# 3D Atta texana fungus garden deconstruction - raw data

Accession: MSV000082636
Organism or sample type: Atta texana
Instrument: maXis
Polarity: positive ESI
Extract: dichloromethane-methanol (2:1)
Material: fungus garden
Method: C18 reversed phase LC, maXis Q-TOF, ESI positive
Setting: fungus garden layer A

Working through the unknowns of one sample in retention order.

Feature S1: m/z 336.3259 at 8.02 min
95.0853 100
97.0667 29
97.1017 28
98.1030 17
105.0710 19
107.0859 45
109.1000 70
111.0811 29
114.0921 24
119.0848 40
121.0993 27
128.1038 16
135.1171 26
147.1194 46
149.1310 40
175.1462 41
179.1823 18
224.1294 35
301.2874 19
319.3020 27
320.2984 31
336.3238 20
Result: Ion formula C22H42NO+; adduct and structure open. This scan alone may not settle the call.

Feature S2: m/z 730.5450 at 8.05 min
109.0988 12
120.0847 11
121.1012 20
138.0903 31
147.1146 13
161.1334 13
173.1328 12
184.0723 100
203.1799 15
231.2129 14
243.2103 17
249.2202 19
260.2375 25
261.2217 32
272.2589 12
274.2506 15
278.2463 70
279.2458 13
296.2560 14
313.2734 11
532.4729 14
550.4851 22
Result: By mass alone: 173.1328 C13H17+, 121.1012 C9H13+. No confident formula. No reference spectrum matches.

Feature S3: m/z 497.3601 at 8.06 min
95.0855 8 C7H11+
97.0658 7
97.1001 7 C7H13+
105.0706 7 C8H9+
147.1161 12 C11H15+
159.1159 7 C12H15+
165.0882 9 C8H14NaO2+
173.1322 17 C13H17+
177.1651 21
187.1107 8 C13H15O+
189.1624 18
191.1797 9 C14H23+
199.1439 11
203.1455 13
203.1807 10
259.2421 17 C19H31+
297.1822 11 C18H26NaO2+
381.2738 8
421.3443 9
437.3398 100 C28H46NaO2+ (loss of C2H4O2)
438.3431 34
497.3555 11 precursor
Result: Best ion formula, uncertain: C30H50NaO4+.
Ranked candidates for C30H50O4 [M+Na]+: CC(=O)OC1CC2C(CC=C3CC(O)CCC32C)C2CCC(C(C)CC(O)C(C)C(C)C)C12C: 0.12; something else: 0.88

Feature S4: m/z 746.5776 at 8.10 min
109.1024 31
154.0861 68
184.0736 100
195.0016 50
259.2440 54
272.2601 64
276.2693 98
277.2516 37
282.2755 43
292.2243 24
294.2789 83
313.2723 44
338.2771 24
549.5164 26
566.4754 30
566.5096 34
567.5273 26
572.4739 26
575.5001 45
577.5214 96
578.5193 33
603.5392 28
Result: By mass alone: 154.0861 C8H12NO2+. No confident formula. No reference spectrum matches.

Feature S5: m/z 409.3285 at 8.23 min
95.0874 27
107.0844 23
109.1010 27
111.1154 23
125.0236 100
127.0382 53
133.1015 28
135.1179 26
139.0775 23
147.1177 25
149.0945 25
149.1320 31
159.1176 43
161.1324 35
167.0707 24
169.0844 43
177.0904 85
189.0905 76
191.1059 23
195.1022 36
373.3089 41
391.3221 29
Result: Mass differences fit 2 H2O to 373.3089. By mass alone: 167.0707 C9H11O3+, 161.1324 C12H17+, 149.1320 C11H17+, 125.0236 C6H5O3+, 109.1010 C8H13+. No confident formula. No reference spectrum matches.

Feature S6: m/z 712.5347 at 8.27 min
131.0847 3
231.2103 10 C17H27+
232.2141 2
243.2112 8 C18H27+
248.2371 12 C17H30N+
260.2372 100 C18H30N+
261.2411 21
262.2539 2
272.2589 3
278.2483 13 C18H32NO+
279.2502 3
502.4611 3
514.4626 5 C34H60NO2+
516.4766 3
532.4714 7 C34H62NO3+
575.5073 5
694.5264 3
Result: Tentatively the lipid HexCer 34:3;O3 (C40H73NO9, [M+H]+).

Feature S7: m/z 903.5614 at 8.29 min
439.3562 5 C30H47O2+
503.2419 10
504.2458 4
521.2537 9
522.2565 4
537.2488 24 C32H33N4O4+
538.2555 39
539.2620 13
565.2452 34 C33H33N4O5+
566.2464 14
581.2739 12 C34H37N4O5+
606.2479 6 C37H36NO7+
607.2532 20 C35H35N4O6+
608.2587 8
624.2626 10
625.2649 100 C35H37N4O7+
626.2677 38
627.2709 7
885.5547 19 C55H73N4O6+ (loss of H2O)
886.5588 10
887.5560 5
903.5613 66 precursor
Result: C55H75N4O7+; most likely C55H74N4O7 as [M+H]+. No structure assigned. This scan alone may not settle the call.

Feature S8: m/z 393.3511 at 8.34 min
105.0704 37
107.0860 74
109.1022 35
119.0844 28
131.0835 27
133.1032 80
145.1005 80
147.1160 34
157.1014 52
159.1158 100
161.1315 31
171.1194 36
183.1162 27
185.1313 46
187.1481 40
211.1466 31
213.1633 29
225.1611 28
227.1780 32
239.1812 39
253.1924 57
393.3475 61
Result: By mass alone: 161.1315 C12H17+, 159.1158 C12H15+, 157.1014 C12H13+, 147.1160 C11H15+, 145.1005 C11H13+, 107.0860 C8H11+, 105.0704 C8H9+. No confident formula. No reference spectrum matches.

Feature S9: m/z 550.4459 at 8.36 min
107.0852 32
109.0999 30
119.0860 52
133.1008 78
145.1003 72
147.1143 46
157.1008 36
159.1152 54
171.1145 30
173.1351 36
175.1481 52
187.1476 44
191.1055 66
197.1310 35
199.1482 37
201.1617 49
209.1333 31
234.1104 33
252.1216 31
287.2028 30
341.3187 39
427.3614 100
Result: Best ion formula, uncertain: C33H60NO5+. This scan alone may not settle the call.

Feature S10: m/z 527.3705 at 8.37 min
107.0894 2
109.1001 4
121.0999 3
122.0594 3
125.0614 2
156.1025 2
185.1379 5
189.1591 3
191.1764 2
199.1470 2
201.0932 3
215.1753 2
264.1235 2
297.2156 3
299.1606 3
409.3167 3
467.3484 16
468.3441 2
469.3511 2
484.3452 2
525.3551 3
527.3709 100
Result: Best ion formula, uncertain: C31H52NaO5+.

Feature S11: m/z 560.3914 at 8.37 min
181.1223 3 C11H17O2+
190.1208 6 C10H17NNaO+
191.1247 3
208.1315 4 C10H19NNaO2+
216.0991 6 C11H15NNaO2+
218.1187 3
236.1279 20 C13H18NO3+
237.1308 3
254.1388 18 C13H20NO4+
276.1217 5
305.1733 3
336.1404 5 C15H23NNaO6+
388.2462 19 C21H35NNaO4+
389.2446 4
448.2668 23 C23H39NNaO6+
449.2710 7
498.3555 4
500.3706 22 C29H51NNaO4+ (loss of C2H4O2)
501.3740 8
557.3800 5
558.3817 5
560.3915 100 precursor
Result: C31H55NNaO6+; most likely C31H55NO6 as [M+Na]+. No structure assigned.

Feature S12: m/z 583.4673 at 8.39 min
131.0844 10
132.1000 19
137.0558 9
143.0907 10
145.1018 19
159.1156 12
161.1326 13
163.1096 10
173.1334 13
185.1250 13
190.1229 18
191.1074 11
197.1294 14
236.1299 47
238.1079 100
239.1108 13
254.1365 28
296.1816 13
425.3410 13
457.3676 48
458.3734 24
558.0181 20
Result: By mass alone: 161.1326 C12H17+, 145.1018 C11H13+. No confident formula. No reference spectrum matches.

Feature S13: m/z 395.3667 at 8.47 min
95.0865 19
105.0710 27
107.0861 20 C8H11+
109.1015 18 C8H13+
117.0707 17 C9H9+
119.0860 14 C9H11+
121.1017 12 C9H13+
131.0848 25 C10H11+
133.1010 41
135.1158 12 C10H15+
145.1011 83 C11H13+
147.1169 51 C11H15+
157.1015 24 C12H13+
159.1166 100 C12H15+
161.1317 25 C12H17+
173.1318 28 C13H17+
185.1327 16 C14H17+
199.1483 22 C15H19+
213.1626 25 C16H21+
227.1786 13 C17H23+
255.2105 13 C19H27+
395.3682 54 precursor
Result: Best ion formula, uncertain: C29H47+. Class: Steroids and steroid derivatives.
Ranked candidates: Ikshusterol, CCC(CCC(C)C1CCC2C3C(O)C=C4CC(O)CCC4(C)C3CCC12C)C(C)C as [M+H-2H2O]+: 0.19; Stigmast-4-ene-3,6-diol, CCC(CCC(C)C1CCC2C3CC(O)C4=CC(O)CCC4(C)C3CCC12C)C(C)C as [M+H-2H2O]+: 0.04; CCC(CCC(C)C1CCC2C3C=CC4=CC=CCC4(C)C3CCC12C)C(C)C as [M+H]+: 0.04; something else: 0.73

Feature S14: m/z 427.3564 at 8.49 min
95.0861 5 C7H11+
97.1037 4
107.0858 6 C8H11+
109.1010 6 C8H13+
121.1021 5
133.0997 5
135.1155 4
147.1174 6 C11H15+
149.1317 6 C11H17+
157.1014 7 C12H13+
159.1166 9 C12H15+
175.1117 12 C12H15O+
187.1482 4 C14H19+
199.1478 5 C15H19+
213.1611 4
253.1942 7 C19H25+
269.1891 4 C19H25O+
271.2053 7 C19H27O+
289.2141 4
409.3446 25 C29H45O+ (loss of H2O)
410.3477 5
427.3568 100 precursor
Result: C29H47O2+; most likely C29H46O2 as [M+H]+. No structure assigned. Class: Steroids and steroid derivatives.

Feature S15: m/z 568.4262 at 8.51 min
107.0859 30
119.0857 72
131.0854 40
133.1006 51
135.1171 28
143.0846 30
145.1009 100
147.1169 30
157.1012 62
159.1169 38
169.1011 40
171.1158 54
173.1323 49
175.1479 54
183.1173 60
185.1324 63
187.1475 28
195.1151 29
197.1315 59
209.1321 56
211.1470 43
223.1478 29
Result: By mass alone: 173.1323 C13H17+, 171.1158 C13H15+, 169.1011 C13H13+, 159.1169 C12H15+, 157.1012 C12H13+, 147.1169 C11H15+, 145.1009 C11H13+, 143.0846 C11H11+, 135.1171 C10H15+, 131.0854 C10H11+, 119.0857 C9H11+, 107.0859 C8H11+. No confident formula. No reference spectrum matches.

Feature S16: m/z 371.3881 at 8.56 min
95.0862 17 C7H11+
97.1010 100 C7H13+
109.1032 11
110.1084 4
111.1179 55
112.1190 10
123.1186 5
125.1305 8
132.0876 4
135.0851 4
135.1157 4
137.0644 4
137.1340 4
143.0858 4
147.1147 4
159.1176 8
169.1079 4
177.0899 5
209.1234 4
245.1264 5
368.4147 4
369.4238 4
Result: Best ion formula, uncertain: C24H51O2+. Class: Fatty Acyls. This scan alone may not settle the call.

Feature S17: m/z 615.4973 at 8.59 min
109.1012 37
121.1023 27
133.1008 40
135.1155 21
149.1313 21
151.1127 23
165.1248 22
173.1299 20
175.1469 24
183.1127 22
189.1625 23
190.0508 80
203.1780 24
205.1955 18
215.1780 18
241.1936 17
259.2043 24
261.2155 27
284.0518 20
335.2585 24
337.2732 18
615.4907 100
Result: By mass alone: 109.1012 C8H13+. No confident formula. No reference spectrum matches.

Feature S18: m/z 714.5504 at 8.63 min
233.2265 5 C17H29+
245.2252 4 C18H29+
250.2520 10 C17H32N+
262.2527 100 C18H32N+
263.2563 19
264.2616 2
272.2585 5 C16H34NO2+
280.2629 12 C18H34NO+
281.2669 2
504.4767 3
516.4774 13 C34H62NO2+
517.4799 5
518.4924 4 C34H64NO2+
534.4879 7 C34H64NO3+
535.4910 3
696.5403 3
Result: Tentatively the lipid HexCer 34:2;O3 (C40H75NO9, [M+H]+).

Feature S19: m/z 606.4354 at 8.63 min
189.1269 3
192.0641 3
216.1370 4
217.1218 5 C14H17O2+
230.1562 2
235.1307 4
258.1488 6 C16H20NO2+
262.1461 3
276.1592 36 C16H22NO3+
277.1635 6
280.1552 3
304.1543 21 C17H22NO4+
305.1568 2
322.1647 100 C17H24NO5+
323.1670 17
324.1702 3
388.2831 7 C24H38NO3+
434.2888 20 C25H40NO5+
435.2935 5
546.4154 7 C33H56NO5+ (loss of C2H4O2)
547.4200 3
606.4402 8 precursor
Result: Best ion formula, uncertain: C35H60NO7+. This scan alone may not settle the call.

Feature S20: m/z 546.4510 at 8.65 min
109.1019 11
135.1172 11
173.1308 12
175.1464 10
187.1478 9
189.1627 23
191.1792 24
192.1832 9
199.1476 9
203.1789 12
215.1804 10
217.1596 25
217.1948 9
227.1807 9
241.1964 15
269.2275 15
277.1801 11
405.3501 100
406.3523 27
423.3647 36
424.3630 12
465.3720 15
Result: C34H60NO4+; most likely C34H56O4 as [M+NH4]+. No structure assigned.

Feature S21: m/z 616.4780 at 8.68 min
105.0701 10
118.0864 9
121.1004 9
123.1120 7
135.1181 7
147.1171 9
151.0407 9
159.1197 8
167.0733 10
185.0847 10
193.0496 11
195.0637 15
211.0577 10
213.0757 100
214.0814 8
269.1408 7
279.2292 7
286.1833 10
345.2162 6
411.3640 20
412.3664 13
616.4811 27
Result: By mass alone: 147.1171 C11H15+, 121.1004 C9H13+, 118.0864 C5H12NO2+, 105.0701 C8H9+. No confident formula. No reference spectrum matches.

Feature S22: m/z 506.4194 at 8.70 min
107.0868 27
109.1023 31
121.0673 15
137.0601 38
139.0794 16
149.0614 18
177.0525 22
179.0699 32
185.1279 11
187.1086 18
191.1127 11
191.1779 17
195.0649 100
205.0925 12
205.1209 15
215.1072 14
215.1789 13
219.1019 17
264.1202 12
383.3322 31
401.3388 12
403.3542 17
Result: Best ion formula, uncertain: C31H56NO4+.
